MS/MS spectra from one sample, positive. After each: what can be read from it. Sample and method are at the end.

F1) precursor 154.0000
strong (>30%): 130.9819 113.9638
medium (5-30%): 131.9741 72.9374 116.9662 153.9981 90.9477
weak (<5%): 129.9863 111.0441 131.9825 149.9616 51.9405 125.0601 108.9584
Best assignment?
Likely inorganic or metal-containing ion. Estimated probability 0.80. Eluted at 0.4 min.

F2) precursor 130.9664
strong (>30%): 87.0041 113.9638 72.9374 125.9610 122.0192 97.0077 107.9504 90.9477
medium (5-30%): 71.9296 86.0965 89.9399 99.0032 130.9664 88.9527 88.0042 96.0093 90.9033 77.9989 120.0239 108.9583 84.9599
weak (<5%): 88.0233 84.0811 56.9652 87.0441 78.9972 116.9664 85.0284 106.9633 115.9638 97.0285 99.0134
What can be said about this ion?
Reads as iron adduct ion (FeC2H5NO2+). Estimated probability 0.97. Eluted at 0.4 min.

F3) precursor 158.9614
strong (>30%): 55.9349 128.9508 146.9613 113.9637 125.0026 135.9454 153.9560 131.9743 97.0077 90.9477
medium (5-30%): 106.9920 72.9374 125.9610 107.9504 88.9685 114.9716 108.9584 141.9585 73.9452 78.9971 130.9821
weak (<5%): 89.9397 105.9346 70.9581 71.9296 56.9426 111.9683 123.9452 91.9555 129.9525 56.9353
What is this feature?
Likely inorganic or metal-containing ion. Estimated probability 0.80. Eluted at 0.4 min.

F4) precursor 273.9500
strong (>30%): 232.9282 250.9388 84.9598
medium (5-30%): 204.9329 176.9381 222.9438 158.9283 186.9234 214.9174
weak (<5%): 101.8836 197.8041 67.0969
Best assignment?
Likely inorganic or metal-containing ion. Estimated probability 0.80. Eluted at 0.4 min.

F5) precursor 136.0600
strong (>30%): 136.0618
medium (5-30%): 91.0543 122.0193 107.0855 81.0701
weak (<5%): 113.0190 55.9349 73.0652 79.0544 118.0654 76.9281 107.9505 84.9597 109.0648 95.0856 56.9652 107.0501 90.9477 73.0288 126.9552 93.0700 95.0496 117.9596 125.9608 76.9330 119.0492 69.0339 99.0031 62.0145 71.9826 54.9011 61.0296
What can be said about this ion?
Tentative composition C4H10NO4+. This scan alone may not settle the call. Eluted at 0.4 min.

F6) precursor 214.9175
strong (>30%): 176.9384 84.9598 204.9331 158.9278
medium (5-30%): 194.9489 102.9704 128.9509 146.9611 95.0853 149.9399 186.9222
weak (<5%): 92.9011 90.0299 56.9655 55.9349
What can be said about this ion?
Likely inorganic or metal-containing ion. Estimated probability 0.80. Eluted at 0.5 min.

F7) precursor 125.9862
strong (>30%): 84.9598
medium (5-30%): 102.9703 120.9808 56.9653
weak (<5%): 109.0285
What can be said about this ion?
Reads as calcium adduct ion (CaC3H4NO2+). Estimated probability 0.65. Eluted at 0.4 min.

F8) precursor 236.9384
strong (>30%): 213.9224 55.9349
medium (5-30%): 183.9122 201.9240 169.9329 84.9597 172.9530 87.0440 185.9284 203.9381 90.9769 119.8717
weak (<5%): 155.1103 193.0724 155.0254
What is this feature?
Likely inorganic or metal-containing ion. Estimated probability 0.80. Eluted at 0.5 min.

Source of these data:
Acquired on: Q Exactive
Study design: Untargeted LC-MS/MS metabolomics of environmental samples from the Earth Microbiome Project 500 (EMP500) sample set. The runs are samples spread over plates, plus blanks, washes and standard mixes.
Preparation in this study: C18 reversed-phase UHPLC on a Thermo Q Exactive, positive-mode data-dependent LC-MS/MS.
Sample: material: standard mix; run type: standard; method: C18 reversed-phase UHPLC, Q Exactive, positive mode
Title: EMP 500 Metabolomics
Accession: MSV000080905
